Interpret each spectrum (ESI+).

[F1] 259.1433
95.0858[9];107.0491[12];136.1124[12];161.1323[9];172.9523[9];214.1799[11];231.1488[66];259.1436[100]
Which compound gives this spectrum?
Tentative composition C15H19N2O2+. Estimated probability 0.68. Observed at 4.3 min.
Peak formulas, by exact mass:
- m/z 95.0858 C7H11+
- m/z 107.0491 C7H7O+
- m/z 136.1124 C9H14N+
- m/z 161.1323 C12H17+
- m/z 231.1488 C14H19N2O+
- m/z 259.1436 C15H19N2O2+ precursor

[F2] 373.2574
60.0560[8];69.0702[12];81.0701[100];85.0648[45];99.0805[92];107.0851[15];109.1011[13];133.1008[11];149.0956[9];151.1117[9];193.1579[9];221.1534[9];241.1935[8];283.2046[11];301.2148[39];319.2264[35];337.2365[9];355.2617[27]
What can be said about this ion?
Ion C20H37O6+, likely [M+H]+ of C20H36O6; structure open. Estimated probability 0.87. Observed at 4.6 min.
Peak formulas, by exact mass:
- m/z 69.0702 C5H9+
- m/z 81.0701 C6H9+
- m/z 85.0648 C5H9O+
- m/z 99.0805 C6H11O+
- m/z 107.0851 C8H11+
- m/z 109.1011 C8H13+
- m/z 133.1008 C10H13+
- m/z 149.0956 C10H13O+
- m/z 151.1117 C10H15O+
- m/z 193.1579 C13H21O+
- m/z 283.2046 C20H27O+
- m/z 301.2148 C20H29O2+
- m/z 319.2264 C20H31O3+
- m/z 337.2365 C20H33O4+

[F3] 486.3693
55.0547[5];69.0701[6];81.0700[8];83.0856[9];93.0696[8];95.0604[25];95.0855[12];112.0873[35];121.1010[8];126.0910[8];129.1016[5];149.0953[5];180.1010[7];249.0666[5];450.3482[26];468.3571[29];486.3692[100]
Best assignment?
Ion C29H48N3O3+, likely [M+H]+ of C29H47N3O3; structure open. Likely class: Steroids and steroid derivatives. Estimated probability 0.89. Observed at 4.6 min.
Peak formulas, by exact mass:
- m/z 55.0547 C4H7+
- m/z 69.0701 C5H9+
- m/z 81.0700 C6H9+
- m/z 83.0856 C6H11+
- m/z 93.0696 C7H9+
- m/z 95.0604 C5H7N2+
- m/z 95.0855 C7H11+
- m/z 112.0873 C5H10N3+
- m/z 121.1010 C9H13+
- m/z 126.0910 C7H12NO+
- m/z 129.1016 C6H13N2O+
- m/z 149.0953 C10H13O+
- m/z 180.1010 C10H14NO2+
- m/z 450.3482 C29H44N3O+
- m/z 468.3571 C29H46N3O2+
- m/z 486.3692 C29H48N3O3+ precursor
Structure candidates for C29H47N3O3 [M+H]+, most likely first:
- CC(CCC(=O)NCCc1cnc[nH]1)C1CCC2C3CC(O)C4CC(O)CCC4(C)C3CCC12C (in silico) 0.10
- something else 0.90

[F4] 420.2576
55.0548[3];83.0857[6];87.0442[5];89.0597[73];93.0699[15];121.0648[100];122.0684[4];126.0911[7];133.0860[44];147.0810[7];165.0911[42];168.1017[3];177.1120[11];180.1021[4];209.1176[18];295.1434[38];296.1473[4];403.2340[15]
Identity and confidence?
[M+NH4]+ of C20H34O8, probably OCCOCCOCCOCCOCCOCCOCCOc1ccccc1. Likely class: Phenol ethers. Estimated probability 0.77. Observed at 4.0 min.
Peak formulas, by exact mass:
- m/z 83.0857 C6H11+
- m/z 87.0442 C4H7O2+
- m/z 89.0597 C4H9O2+ (*CCOCCO)
- m/z 93.0699 C7H9+
- m/z 121.0648 C8H9O+ (*CCOc1ccccc1)
- m/z 133.0860 C6H13O3+ (*CCOCCOCCO)
- m/z 147.0810 C10H11O+
- m/z 165.0911 C10H13O2+ (*CCOCCOc1ccccc1)
- m/z 177.1120 C8H17O4+ (*CCOCCOCCOCCO)
- m/z 209.1176 C12H17O3+ (*CCOCCOCCOc1ccccc1)
- m/z 403.2340 C20H35O8+
Structure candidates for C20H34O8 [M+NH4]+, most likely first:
- OCCOCCOCCOCCOCCOCCOCCOc1ccccc1 0.77
- something else 0.23

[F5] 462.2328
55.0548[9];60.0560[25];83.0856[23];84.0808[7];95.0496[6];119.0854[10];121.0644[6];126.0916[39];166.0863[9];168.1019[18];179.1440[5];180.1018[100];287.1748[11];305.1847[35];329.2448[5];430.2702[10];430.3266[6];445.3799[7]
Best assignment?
By mass alone: 126.0916 C7H12NO+, 119.0854 C9H11+, 95.0496 C6H7O+, 84.0808 C5H10N+, 83.0856 C6H11+, 55.0548 C4H7+. No formula scored well. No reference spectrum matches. Observed at 4.5 min.

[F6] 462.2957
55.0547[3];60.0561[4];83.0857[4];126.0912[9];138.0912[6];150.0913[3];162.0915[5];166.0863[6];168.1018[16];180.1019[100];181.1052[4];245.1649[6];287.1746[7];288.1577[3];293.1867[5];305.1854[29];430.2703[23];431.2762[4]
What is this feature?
Mass differences fit CH4O to 430.2703. By mass alone: 138.0912 C8H12NO+. Candidate ion formulas, none certain: C25H40N3O5+, score 0.48. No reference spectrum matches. Observed at 4.3 min.

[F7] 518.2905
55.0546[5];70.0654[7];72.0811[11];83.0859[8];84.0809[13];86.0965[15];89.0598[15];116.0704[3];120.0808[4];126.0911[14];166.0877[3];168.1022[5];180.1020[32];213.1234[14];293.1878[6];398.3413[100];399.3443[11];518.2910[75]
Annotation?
Tentative composition C27H45NNaO5S+. Likely class: Steroids and steroid derivatives. Estimated probability 0.59. Observed at 3.8 min.
Peak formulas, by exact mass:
- m/z 55.0546 C4H7+
- m/z 70.0654 C4H8N+
- m/z 72.0811 C4H10N+
- m/z 83.0859 C6H11+
- m/z 84.0809 C5H10N+
- m/z 86.0965 C5H12N+
- m/z 126.0911 C7H12NO+
- m/z 168.1022 C9H14NO2+
- m/z 180.1020 C10H14NO2+
- m/z 293.1878 C19H26NaO+
- m/z 398.3413 C25H45NNaO+
- m/z 518.2910 C27H45NNaO5S+ precursor

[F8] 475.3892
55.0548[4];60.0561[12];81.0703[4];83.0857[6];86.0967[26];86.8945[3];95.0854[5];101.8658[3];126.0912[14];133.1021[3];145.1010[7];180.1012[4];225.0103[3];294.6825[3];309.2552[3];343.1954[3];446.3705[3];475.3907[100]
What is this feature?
Tentative composition C29H51N2O3+. Estimated probability 0.79. Observed at 4.4 min.
Peak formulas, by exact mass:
- m/z 55.0548 C4H7+
- m/z 81.0703 C6H9+
- m/z 83.0857 C6H11+
- m/z 86.0967 C5H12N+
- m/z 95.0854 C7H11+
- m/z 126.0912 C7H12NO+
- m/z 133.1021 C10H13+
- m/z 145.1010 C11H13+
- m/z 180.1012 C10H14NO2+
- m/z 309.2552 C18H33N2O2+
- m/z 475.3907 C29H51N2O3+ precursor

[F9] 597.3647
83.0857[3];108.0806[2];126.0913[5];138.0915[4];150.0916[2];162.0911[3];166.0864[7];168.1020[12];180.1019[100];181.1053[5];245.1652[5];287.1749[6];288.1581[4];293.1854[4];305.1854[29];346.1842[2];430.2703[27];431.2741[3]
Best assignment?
Tentatively Stercobilinogen, CCC1C(=O)NC(Cc2[nH]c(Cc3[nH]c(CC4NC(=O)C(C)C4CC)c(C)c3CCC(=O)O)c(CCC(=O)O)c2C)C1C (C33H48N4O6, [M+H]+). Likely class: Tetrapyrroles and derivatives. Estimated probability 0.60. Observed at 4.6 min.
Peak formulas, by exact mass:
- m/z 126.0913 C7H12NO+
- m/z 138.0915 C8H12NO+
- m/z 166.0864 C9H12NO2+
- m/z 168.1020 C9H14NO2+
- m/z 180.1019 C10H14NO2+
- m/z 245.1652 C15H21N2O+
- m/z 287.1749 C17H23N2O2+
- m/z 305.1854 C17H25N2O3+
- m/z 430.2703 C24H36N3O4+
Structure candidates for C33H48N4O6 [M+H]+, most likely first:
- Stercobilinogen, CCC1C(=O)NC(Cc2[nH]c(Cc3[nH]c(CC4NC(=O)C(C)C4CC)c(C)c3CCC(=O)O)c(CCC(=O)O)c2C)C1C 0.60
- something else 0.40

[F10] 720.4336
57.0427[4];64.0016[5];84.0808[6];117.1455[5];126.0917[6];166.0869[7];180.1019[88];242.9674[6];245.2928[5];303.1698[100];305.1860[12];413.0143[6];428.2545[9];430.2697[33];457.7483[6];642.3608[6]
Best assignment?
Tentative composition C40H58N5O7+. Estimated probability 0.51. Observed at 4.8 min.
Peak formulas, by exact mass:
- m/z 84.0808 C5H10N+
- m/z 126.0917 C7H12NO+
- m/z 166.0869 C9H12NO2+
- m/z 180.1019 C10H14NO2+
- m/z 303.1698 C17H23N2O3+
- m/z 305.1860 C17H25N2O3+
- m/z 428.2545 C24H34N3O4+
- m/z 430.2697 C24H36N3O4+

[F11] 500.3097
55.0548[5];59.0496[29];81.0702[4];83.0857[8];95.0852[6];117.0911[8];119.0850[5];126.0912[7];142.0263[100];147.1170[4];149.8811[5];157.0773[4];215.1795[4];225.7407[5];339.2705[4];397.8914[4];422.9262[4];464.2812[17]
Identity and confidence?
By mass alone: 126.0912 C7H12NO+, 117.0911 C6H13O2+, 95.0852 C7H11+, 83.0857 C6H11+, 59.0496 C3H7O+, 55.0548 C4H7+. No formula scored well. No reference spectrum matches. Observed at 4.7 min.

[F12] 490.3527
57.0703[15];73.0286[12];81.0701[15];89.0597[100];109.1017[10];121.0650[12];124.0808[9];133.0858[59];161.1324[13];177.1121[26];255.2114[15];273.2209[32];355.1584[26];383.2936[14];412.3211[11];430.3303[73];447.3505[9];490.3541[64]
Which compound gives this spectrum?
Tentative composition C29H48NO5+. Estimated probability 0.69. Observed at 4.8 min.
Peak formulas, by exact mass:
- m/z 57.0703 C4H9+
- m/z 73.0286 C3H5O2+
- m/z 81.0701 C6H9+
- m/z 109.1017 C8H13+
- m/z 121.0650 C8H9O+
- m/z 161.1324 C12H17+
- m/z 255.2114 C19H27+
- m/z 273.2209 C19H29O+
- m/z 383.2936 C26H39O2+
- m/z 412.3211 C27H42NO2+
- m/z 430.3303 C27H44NO3+
- m/z 490.3541 C29H48NO5+ precursor

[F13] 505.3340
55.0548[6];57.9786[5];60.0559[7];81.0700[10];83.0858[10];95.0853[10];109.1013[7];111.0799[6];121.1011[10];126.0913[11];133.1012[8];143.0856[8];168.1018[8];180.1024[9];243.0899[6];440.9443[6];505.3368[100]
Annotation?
Tentative composition C24H50NaO9+. A better scan would help confirm this. Estimated probability 0.75. Observed at 4.6 min.
Peak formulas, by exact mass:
- m/z 55.0548 C4H7+
- m/z 81.0700 C6H9+
- m/z 83.0858 C6H11+
- m/z 95.0853 C7H11+
- m/z 109.1013 C8H13+
- m/z 111.0799 C7H11O+
- m/z 121.1011 C9H13+
- m/z 133.1012 C10H13+
- m/z 143.0856 C11H11+
- m/z 505.3368 C24H50NaO9+ precursor

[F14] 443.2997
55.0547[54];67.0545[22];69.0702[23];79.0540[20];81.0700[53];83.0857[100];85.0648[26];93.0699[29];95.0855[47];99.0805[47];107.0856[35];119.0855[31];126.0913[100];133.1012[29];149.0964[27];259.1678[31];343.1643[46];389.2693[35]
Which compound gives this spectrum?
Tentative composition C24H43O7+. Estimated probability 0.56. Observed at 4.7 min.
Peak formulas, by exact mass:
- m/z 55.0547 C4H7+
- m/z 67.0545 C5H7+
- m/z 69.0702 C5H9+
- m/z 79.0540 C6H7+
- m/z 81.0700 C6H9+
- m/z 83.0857 C6H11+
- m/z 85.0648 C5H9O+
- m/z 93.0699 C7H9+
- m/z 95.0855 C7H11+
- m/z 99.0805 C6H11O+
- m/z 107.0856 C8H11+
- m/z 119.0855 C9H11+
- m/z 133.1012 C10H13+
- m/z 149.0964 C10H13O+
- m/z 389.2693 C24H37O4+

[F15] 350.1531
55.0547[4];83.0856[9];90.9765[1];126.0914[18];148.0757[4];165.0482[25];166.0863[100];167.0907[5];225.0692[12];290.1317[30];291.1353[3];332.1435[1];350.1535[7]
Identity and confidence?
Mass differences fit C2H4O2 to 290.1317. Candidate ion formulas, none certain: C17H24N3O3S+, score 0.72. Top candidate: [M+H]+ of C17H23N3O3S. Assuming C17H24N3O3S+: fragments: 290.1317 C15H20N3OS+, 225.0692 C10H13N2O2S+, 166.0863 C9H12NO2+, 165.0482 C8H9N2S+, 148.0757 C9H10NO+, 126.0914 C7H12NO+, 83.0856 C6H11+, 55.0547 C4H7+. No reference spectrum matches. Observed at 4.7 min.

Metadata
Organism or sample type: Homo sapiens
MS platform: Q Exactive
Study design: Human stool samples were stored either dry or in buffer to optimise fecal metabolomics sample handling. Paired samples from the same specimens were compared between the two storage conditions, alongside blanks, washes and standard mixes.
Sample: material: stool; treatment: stored in buffer; method: C18 RP UHPLC positive, Q Exactive
Dataset: Neurogerm Core buffer-stored samples.
Accession: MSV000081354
